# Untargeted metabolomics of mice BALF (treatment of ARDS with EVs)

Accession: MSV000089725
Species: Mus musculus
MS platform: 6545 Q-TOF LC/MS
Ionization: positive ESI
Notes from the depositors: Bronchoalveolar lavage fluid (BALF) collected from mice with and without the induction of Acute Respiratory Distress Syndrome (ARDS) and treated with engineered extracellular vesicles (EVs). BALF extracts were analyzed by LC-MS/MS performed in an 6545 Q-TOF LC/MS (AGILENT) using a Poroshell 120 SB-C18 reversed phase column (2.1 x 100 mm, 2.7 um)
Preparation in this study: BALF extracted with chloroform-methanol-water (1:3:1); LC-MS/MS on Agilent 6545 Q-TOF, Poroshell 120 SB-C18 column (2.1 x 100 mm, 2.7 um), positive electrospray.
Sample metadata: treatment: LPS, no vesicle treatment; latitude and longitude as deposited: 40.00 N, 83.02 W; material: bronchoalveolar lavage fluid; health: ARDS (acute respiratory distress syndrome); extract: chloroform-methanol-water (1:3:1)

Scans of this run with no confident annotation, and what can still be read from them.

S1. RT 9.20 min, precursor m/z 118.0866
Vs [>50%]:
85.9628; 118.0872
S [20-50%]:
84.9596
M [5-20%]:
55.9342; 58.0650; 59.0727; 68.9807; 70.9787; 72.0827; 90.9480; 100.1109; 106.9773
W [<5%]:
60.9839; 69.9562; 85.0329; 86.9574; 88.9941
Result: Best ion formula, uncertain: C5H12NO2+. Some main peaks are unassigned, so the spectrum may be mixed.

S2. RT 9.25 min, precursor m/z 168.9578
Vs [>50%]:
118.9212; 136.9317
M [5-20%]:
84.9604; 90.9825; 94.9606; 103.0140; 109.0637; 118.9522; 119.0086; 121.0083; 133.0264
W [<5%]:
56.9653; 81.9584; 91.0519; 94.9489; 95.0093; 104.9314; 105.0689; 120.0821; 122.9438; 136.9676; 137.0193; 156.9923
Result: Reads as inorganic or metal-containing ion. Estimated probability 0.80.

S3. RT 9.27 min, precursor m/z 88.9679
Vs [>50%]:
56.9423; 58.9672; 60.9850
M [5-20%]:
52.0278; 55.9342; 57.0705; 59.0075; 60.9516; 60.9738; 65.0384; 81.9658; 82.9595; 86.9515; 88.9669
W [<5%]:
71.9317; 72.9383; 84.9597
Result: Reads as inorganic or metal-containing ion. Estimated probability 0.80.

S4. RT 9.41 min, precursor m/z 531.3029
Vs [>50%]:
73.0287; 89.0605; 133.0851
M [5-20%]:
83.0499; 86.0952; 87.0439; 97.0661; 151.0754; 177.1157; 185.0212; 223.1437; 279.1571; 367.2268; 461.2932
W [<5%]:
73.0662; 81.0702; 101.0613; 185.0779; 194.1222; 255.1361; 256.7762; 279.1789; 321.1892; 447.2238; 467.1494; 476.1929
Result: Formula: undetermined. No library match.

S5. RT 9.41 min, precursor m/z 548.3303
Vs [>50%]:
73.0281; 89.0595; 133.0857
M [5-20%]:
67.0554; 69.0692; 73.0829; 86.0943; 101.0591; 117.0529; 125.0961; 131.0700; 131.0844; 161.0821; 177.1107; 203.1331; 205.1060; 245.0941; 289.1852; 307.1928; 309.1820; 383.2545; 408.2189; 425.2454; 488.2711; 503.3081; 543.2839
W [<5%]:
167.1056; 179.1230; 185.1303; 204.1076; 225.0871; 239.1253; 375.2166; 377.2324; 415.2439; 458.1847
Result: C23H50NO13+; most likely C23H46O13 as [M+NH4]+. No structure assigned. Class: Carboxylic acids and derivatives. Estimated probability 0.82.
Annotated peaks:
- m/z 67.0554 C5H7+
- m/z 69.0692 C5H9+
- m/z 73.0281 C3H5O2+
- m/z 89.0595 C4H9O2+
- m/z 101.0591 C5H9O2+
- m/z 125.0961 C8H13O+
- m/z 131.0700 C6H11O3+
- m/z 133.0857 C6H13O3+
- m/z 161.0821 C7H13O4+
- m/z 205.1060 C9H17O5+
- m/z 488.2711 C20H42NO12+ loss of C3H8O
- m/z 503.3081 C22H47O12+ loss of CH3NO
Structure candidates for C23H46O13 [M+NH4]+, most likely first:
- 20% O=COCCOCCOCCOCCOCCOCCOCCOCCOCCOCCOCCO (in silico)
- 80% none of these

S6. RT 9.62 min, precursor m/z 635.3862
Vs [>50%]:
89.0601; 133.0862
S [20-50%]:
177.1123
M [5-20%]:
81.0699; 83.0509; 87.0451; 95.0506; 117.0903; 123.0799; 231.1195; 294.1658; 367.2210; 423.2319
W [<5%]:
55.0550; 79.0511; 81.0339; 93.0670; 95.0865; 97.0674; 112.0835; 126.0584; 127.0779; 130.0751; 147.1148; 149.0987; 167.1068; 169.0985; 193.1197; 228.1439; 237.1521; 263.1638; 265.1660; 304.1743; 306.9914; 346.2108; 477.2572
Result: [M+H]+ of C28H58O15, probably HO-PEG14-OH, OCCOCCOCCOCCOCCOCCOCCOCCOCCOCCOCCOCCOCCOCCO. Class: Organooxygen compounds. Estimated probability 0.85.
Annotated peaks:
- m/z 55.0550 C4H7+
- m/z 81.0339 C5H5O+
- m/z 81.0699 C6H9+
- m/z 87.0451 C4H7O2+
- m/z 89.0601 C4H9O2+ (piece *CCOCCO)
- m/z 95.0865 C7H11+
- m/z 117.0903 C6H13O2+
- m/z 123.0799 C8H11O+
- m/z 133.0862 C6H13O3+ (piece *CCOCCOCCO)
- m/z 177.1123 C8H17O4+ (piece *CCOCCOCCOCCO)
- m/z 263.1638 C16H23O3+
- m/z 477.2572 C19H41O13+
Structure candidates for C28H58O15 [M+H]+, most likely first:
- 85% HO-PEG14-OH, OCCOCCOCCOCCOCCOCCOCCOCCOCCOCCOCCOCCOCCOCCO
- 15% none of these

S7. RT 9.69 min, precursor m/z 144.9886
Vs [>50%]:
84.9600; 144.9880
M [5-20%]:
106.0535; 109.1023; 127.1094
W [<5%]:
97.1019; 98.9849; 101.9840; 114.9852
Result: Reads as inorganic or metal-containing ion. This scan alone may not settle the call. Estimated probability 0.71.

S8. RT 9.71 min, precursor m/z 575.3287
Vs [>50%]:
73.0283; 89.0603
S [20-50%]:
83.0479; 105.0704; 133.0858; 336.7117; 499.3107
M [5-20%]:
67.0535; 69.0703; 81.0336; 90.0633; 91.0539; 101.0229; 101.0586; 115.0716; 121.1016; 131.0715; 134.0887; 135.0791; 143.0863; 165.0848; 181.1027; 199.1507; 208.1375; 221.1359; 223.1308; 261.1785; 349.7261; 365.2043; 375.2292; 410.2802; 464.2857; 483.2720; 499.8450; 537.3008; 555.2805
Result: C25H51O14+; most likely C25H50O14 as [M+H]+. No structure assigned. Class: Carboxylic acids and derivatives. This scan alone may not settle the call. Estimated probability 0.86.
Annotated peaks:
- m/z 67.0535 C5H7+
- m/z 69.0703 C5H9+
- m/z 73.0283 C3H5O2+
- m/z 81.0336 C5H5O+
- m/z 89.0603 C4H9O2+
- m/z 91.0539 C7H7+
- m/z 101.0229 C4H5O3+
- m/z 105.0704 C8H9+
- m/z 121.1016 C9H13+
- m/z 131.0715 C6H11O3+
- m/z 133.0858 C6H13O3+
- m/z 143.0863 C11H11+
- m/z 181.1027 C14H13+
- m/z 499.3107 C23H47O11+ loss of C2H4O3
Structure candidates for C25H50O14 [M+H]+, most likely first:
- 13% O=COCCOCCOCCOCCOCCOCCOCCOCCOCCOCCOCCOCCO (in silico)
- 4% O=C(O)CCOCCOCCOCCOCCOCCOCCOCCOCCOCCOCCOCCO
- 3% COC(=O)COCCOCCOCCOCCOCCOCCOCCOCCOCCOCCOCCO
- 80% none of these

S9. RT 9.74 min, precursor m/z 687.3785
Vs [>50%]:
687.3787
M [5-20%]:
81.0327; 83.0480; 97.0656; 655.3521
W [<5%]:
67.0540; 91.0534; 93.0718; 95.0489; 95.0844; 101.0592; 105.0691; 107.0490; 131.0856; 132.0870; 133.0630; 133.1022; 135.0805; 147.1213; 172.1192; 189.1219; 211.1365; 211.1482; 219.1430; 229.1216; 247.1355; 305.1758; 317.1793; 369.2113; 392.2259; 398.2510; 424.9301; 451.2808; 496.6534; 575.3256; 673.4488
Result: Losses from the precursor: CH4O to 655.3521. Formula: undetermined. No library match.

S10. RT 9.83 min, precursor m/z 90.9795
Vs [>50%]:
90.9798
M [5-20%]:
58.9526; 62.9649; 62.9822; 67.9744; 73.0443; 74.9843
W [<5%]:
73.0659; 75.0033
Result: Reads as inorganic or metal-containing ion. Estimated probability 0.80.

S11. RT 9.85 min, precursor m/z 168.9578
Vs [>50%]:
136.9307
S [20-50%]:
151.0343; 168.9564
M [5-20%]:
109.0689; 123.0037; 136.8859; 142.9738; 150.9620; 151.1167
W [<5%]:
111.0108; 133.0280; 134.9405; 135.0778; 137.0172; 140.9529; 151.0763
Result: Reads as inorganic or metal-containing ion. This scan alone may not settle the call. Estimated probability 0.78.

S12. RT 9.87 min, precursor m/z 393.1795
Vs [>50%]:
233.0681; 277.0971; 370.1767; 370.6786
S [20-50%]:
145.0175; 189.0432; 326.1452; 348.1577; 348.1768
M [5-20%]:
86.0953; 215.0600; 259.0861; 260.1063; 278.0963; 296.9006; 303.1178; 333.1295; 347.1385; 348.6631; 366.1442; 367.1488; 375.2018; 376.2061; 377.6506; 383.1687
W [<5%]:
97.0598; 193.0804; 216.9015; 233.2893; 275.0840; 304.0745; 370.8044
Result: Losses from the precursor: CH3NO to 348.1577, C2H6O to 347.1385. Formula: undetermined. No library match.

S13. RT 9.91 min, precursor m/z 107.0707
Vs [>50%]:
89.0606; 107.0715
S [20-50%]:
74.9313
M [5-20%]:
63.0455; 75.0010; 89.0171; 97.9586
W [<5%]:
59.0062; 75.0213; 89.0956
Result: [M+H]+ of C4H10O3, probably Diethylene glycol, OCCOCCO. Class: Organooxygen compounds. Estimated probability 0.73.
Annotated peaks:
- m/z 89.0606 C4H9O2+ loss of H2O
- m/z 107.0715 C4H11O3+ (precursor)
Structure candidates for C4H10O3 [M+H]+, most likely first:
- 73% Diethylene glycol, OCCOCCO
- 4% 1,2,4-Butanetriol, OCCC(O)CO
- 23% none of these

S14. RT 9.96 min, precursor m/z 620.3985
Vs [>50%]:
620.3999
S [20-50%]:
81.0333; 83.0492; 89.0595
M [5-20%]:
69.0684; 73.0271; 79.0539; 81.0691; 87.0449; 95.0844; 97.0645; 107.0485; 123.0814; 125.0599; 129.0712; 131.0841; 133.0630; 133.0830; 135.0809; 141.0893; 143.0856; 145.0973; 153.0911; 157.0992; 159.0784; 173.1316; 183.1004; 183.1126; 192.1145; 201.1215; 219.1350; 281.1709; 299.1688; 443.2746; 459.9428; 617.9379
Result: Formula: undetermined. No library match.

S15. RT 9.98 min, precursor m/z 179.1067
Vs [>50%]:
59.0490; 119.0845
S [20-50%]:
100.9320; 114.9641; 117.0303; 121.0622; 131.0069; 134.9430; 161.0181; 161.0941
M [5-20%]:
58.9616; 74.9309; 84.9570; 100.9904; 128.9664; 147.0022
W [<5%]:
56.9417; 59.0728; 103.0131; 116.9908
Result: C11H15O2+; most likely C11H14O2 as [M+H]+. No structure assigned. Some main peaks are unassigned, so the spectrum may be mixed.

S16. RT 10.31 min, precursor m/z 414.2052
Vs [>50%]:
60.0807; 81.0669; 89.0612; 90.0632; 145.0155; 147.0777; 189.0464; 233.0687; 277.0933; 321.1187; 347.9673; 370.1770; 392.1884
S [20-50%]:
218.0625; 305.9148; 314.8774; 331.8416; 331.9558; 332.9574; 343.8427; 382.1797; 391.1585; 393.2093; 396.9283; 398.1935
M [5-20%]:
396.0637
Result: Losses from the precursor: CH4O to 382.1797. Formula: undetermined. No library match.
